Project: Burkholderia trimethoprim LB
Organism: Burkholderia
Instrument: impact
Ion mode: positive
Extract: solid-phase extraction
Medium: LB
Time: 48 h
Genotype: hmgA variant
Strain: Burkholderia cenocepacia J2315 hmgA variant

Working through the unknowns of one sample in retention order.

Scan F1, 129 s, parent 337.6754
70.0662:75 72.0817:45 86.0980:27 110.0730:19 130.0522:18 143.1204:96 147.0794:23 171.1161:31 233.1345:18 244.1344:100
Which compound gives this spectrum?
Low-mass fragments fit 72.0817 C4H10N+, 70.0662 C4H8N+. Possible markers: 70.0662 (proline immonium). No formula scored well. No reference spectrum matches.

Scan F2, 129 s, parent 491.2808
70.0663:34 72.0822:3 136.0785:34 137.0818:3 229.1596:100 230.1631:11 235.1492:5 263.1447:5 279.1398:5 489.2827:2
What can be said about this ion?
Ion C25H39N4O6+, likely [M+H]+ of C25H38N4O6; structure open. A better scan would help confirm this. Confidence 0.87.
Candidates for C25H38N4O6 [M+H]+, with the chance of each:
  tyrosyl-l-valyl-l-prolyl-l-leucine, CC(C)CC(NC(=O)C1CCCN1C(=O)C(NC(=O)C(N)Cc1ccc(O)cc1)C(C)C)C(=O)O, p=0.30
  CCC(C)C(NC(=O)C1CCCN1C(=O)C(NC(=O)C(N)Cc1ccc(O)cc1)C(C)C)C(=O)O (in silico), p=0.04
  something else, p=0.66
Assigned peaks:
  263.1447: C19H19O+
  235.1492: C18H19+
  70.0663: C4H8N+

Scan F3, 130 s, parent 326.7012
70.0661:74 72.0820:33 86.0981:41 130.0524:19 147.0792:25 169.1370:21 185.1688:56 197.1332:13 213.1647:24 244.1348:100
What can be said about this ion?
Low-mass fragments fit 72.0820 C4H10N+, 70.0661 C4H8N+. Possible markers: 70.0661 (proline immonium). No formula scored well. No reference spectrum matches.

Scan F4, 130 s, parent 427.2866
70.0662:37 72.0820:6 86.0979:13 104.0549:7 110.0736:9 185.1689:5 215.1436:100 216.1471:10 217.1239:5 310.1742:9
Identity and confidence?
Ion C21H39N4O5+, likely [M+H]+ of C21H38N4O5; structure open. Likely class: Polypeptides. A better scan would help confirm this. Confidence 0.87.
Assigned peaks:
  310.1742: C15H24N3O4+ (C6H15NO lost)
  217.1239: C14H17O2+
  215.1436: C15H19O+
  72.0820: C4H10N+
  70.0662: C4H8N+

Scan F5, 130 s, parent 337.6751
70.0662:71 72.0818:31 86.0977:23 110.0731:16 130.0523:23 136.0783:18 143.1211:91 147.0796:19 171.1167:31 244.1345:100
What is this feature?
Low-mass fragments fit 86.0977 C5H12N+, 72.0818 C4H10N+, 70.0662 C4H8N+. Possible markers: 86.0977 (leucine or isoleucine immonium), 70.0662 (proline immonium). No formula scored well. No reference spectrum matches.

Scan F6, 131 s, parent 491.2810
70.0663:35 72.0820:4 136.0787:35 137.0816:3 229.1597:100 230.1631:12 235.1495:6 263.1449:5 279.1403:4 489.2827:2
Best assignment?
Ion C25H39N4O6+, likely [M+H]+ of C25H38N4O6; structure open. A better scan would help confirm this. Confidence 0.80.
Candidates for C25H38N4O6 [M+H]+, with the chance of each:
  tyrosyl-l-valyl-l-prolyl-l-leucine, CC(C)CC(NC(=O)C1CCCN1C(=O)C(NC(=O)C(N)Cc1ccc(O)cc1)C(C)C)C(=O)O, p=0.27
  CCC(C)C(NC(=O)C1CCCN1C(=O)C(NC(=O)C(N)Cc1ccc(O)cc1)C(C)C)C(=O)O (in silico), p=0.03
  something else, p=0.70
Assigned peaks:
  263.1449: C19H19O+
  235.1495: C18H19+
  70.0663: C4H8N+

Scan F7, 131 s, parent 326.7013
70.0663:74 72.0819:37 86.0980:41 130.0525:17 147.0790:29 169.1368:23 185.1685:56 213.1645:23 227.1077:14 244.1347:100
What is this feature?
Low-mass fragments fit 72.0819 C4H10N+, 70.0663 C4H8N+. Possible markers: 70.0663 (proline immonium). No formula scored well. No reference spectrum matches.

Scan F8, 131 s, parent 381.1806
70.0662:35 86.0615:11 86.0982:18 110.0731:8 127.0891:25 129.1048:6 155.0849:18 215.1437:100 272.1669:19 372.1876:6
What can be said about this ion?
Low-mass fragments fit 70.0662 C4H8N+. Possible markers: 70.0662 (proline immonium). No formula scored well. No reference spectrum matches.

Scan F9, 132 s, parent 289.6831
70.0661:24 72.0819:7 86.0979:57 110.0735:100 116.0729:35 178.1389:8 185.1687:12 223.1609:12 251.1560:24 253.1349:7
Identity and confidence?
Low-mass fragments fit 72.0819 C4H10N+, 70.0661 C4H8N+. Possible markers: 70.0661 (proline immonium). No formula scored well. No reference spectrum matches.

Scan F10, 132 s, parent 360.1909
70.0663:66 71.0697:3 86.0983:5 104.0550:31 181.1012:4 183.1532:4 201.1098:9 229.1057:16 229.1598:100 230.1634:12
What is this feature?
Ion C16H30N3O4S+, likely [M+H]+ of C16H29N3O4S; structure open. Likely class: Carboxylic acids and derivatives. Confidence 0.89.
Candidates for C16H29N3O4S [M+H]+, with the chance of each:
  Met-Pro-Leu, CSCCC(N)C(=O)N1CCCC1C(=O)NC(CC(C)C)C(=O)O, p=0.20
  Met-Pro-Ile, CCC(C)C(NC(=O)C1CCCN1C(=O)C(N)CCSC)C(=O)O, p=0.17
  something else, p=0.63
Assigned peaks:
  70.0663: C4H8N+

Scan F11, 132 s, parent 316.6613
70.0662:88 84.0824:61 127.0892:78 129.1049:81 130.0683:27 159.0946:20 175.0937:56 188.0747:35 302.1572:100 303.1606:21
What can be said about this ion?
Low-mass fragments fit 70.0662 C4H8N+. Possible markers: 70.0662 (proline immonium). No formula scored well. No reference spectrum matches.

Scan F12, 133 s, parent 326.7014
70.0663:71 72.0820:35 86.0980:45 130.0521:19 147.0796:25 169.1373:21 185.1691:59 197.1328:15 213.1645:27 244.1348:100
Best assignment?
Low-mass fragments fit 72.0820 C4H10N+, 70.0663 C4H8N+. Possible markers: 70.0663 (proline immonium). No formula scored well. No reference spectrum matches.

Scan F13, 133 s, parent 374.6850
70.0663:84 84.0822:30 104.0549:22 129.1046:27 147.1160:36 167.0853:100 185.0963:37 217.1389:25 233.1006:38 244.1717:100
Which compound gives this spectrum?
Low-mass fragments fit 70.0663 C4H8N+. Possible markers: 70.0663 (proline immonium). No formula scored well. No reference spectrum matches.

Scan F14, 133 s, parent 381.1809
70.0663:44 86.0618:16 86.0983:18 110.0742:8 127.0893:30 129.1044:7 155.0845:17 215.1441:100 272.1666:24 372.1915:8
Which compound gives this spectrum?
Low-mass fragments fit 70.0663 C4H8N+. Possible markers: 70.0663 (proline immonium). No formula scored well. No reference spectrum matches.

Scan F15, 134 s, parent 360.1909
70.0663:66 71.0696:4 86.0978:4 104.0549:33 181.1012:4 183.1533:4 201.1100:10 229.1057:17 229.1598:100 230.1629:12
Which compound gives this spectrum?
Ion C16H30N3O4S+, likely [M+H]+ of C16H29N3O4S; structure open. Confidence 0.89.
Candidates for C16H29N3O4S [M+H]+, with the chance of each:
  Met-Pro-Leu, CSCCC(N)C(=O)N1CCCC1C(=O)NC(CC(C)C)C(=O)O, p=0.20
  Met-Pro-Ile, CCC(C)C(NC(=O)C1CCCN1C(=O)C(N)CCSC)C(=O)O, p=0.17
  something else, p=0.63
Assigned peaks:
  70.0663: C4H8N+

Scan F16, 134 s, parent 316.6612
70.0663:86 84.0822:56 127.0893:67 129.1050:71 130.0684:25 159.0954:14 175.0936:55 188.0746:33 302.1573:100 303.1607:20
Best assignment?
Low-mass fragments fit 70.0663 C4H8N+. Possible markers: 70.0663 (proline immonium). No formula scored well. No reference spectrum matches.

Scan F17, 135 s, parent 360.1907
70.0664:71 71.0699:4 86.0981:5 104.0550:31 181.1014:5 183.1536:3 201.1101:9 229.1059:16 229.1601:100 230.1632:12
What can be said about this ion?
Ion C16H30N3O4S+, likely [M+H]+ of C16H29N3O4S; structure open. Likely class: Carboxylic acids and derivatives. Confidence 0.89.
Candidates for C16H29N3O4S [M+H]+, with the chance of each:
  Met-Pro-Leu, CSCCC(N)C(=O)N1CCCC1C(=O)NC(CC(C)C)C(=O)O, p=0.20
  Met-Pro-Ile, CCC(C)C(NC(=O)C1CCCN1C(=O)C(N)CCSC)C(=O)O, p=0.17
  something else, p=0.63
Assigned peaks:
  70.0664: C4H8N+

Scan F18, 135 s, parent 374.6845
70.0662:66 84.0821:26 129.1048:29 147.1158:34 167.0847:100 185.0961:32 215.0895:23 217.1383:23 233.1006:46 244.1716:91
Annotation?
Low-mass fragments fit 84.0821 C5H10N+, 70.0662 C4H8N+. Possible markers: 84.0821 (lysine or pipecolate immonium), 70.0662 (proline immonium). No formula scored well. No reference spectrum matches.

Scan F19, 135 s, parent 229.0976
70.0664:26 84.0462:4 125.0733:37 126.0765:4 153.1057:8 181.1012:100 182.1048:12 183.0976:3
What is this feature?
Composition C10H17N2O2S+; not identified further.

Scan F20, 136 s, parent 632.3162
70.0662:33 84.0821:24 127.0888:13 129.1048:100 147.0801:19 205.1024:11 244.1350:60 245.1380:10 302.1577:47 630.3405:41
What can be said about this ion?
Low-mass fragments fit 84.0821 C5H10N+, 70.0662 C4H8N+. Possible markers: 84.0821 (lysine or pipecolate immonium), 70.0662 (proline immonium). No formula scored well. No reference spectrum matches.

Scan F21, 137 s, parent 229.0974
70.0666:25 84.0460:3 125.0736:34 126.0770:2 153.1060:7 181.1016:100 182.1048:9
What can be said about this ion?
Best ion formula, uncertain: C13H13N2O2+. This spectrum alone may not be enough to confirm it. Some main peaks are unassigned, so the spectrum may be mixed.

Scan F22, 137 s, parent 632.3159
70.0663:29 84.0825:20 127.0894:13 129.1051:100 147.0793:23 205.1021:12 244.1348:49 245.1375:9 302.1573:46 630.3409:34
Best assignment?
Best ion formula, uncertain: C30H46N7O6S+. This spectrum alone may not be enough to confirm it.

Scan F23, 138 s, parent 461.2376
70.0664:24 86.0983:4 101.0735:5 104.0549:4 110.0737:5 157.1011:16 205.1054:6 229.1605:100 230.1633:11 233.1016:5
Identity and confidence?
Composition C20H37N4O6S+; not identified further. Likely class: Carboxylic acids and derivatives. A better scan would help confirm this. Confidence 0.98.
Assigned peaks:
  157.1011: C12H13+
  70.0664: C4H8N+

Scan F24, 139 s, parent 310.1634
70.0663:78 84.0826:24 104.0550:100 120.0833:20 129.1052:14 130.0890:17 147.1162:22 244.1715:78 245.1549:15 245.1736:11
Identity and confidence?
Best ion formula, uncertain: C16H24NO5+. Possibly formed in the source.

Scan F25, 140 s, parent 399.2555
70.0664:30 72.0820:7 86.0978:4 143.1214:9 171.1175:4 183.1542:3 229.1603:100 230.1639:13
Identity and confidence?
[M+H]+ of C19H34N4O5; a weak lead is CCC(C)C(NC(=O)C1CCCN1C(=O)C(NC(=O)C(C)N)C(C)C)C(=O)O or something close to it. Confidence 0.52.
Candidates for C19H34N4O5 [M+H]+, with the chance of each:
  CCC(C)C(NC(=O)C1CCCN1C(=O)C(NC(=O)C(C)N)C(C)C)C(=O)O, p=0.36
  CC(C)CC(NC(=O)C1CCCN1C(=O)C(NC(=O)C(C)N)C(C)C)C(=O)O (in silico), p=0.03
  something else, p=0.61
Assigned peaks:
  72.0820: C4H10N+
  70.0664: C4H8N+

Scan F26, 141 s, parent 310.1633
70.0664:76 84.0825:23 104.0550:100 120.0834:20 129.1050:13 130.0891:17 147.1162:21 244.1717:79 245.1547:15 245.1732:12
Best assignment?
Best ion formula, uncertain: C16H24NO5+. Possibly formed in the source.

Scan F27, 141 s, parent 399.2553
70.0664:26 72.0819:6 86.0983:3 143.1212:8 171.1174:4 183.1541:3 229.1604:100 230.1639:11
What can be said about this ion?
[M+H]+ of C19H34N4O5; a weak lead is CCC(C)C(NC(=O)C1CCCN1C(=O)C(NC(=O)C(C)N)C(C)C)C(=O)O or something close to it. Confidence 0.52.
Candidates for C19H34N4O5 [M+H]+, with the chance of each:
  CCC(C)C(NC(=O)C1CCCN1C(=O)C(NC(=O)C(C)N)C(C)C)C(=O)O, p=0.36
  CC(C)CC(NC(=O)C1CCCN1C(=O)C(NC(=O)C(C)N)C(C)C)C(=O)O (in silico), p=0.03
  something else, p=0.61
Assigned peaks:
  72.0819: C4H10N+
  70.0664: C4H8N+

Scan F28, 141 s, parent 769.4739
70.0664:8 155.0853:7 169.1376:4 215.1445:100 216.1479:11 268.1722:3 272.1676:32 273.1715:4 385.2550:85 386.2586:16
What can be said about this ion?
Low-mass fragments fit 155.0853 C12H11+, 70.0664 C4H8N+. No formula scored well. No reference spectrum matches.

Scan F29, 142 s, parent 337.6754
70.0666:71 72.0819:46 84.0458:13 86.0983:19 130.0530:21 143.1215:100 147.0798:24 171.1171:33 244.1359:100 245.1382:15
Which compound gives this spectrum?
Low-mass fragments fit 72.0819 C4H10N+. No formula scored well. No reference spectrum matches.

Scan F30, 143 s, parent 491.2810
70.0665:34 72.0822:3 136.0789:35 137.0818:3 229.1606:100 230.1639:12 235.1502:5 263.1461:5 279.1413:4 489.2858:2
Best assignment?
Composition C25H39N4O6+; not identified further. A better scan would help confirm this.
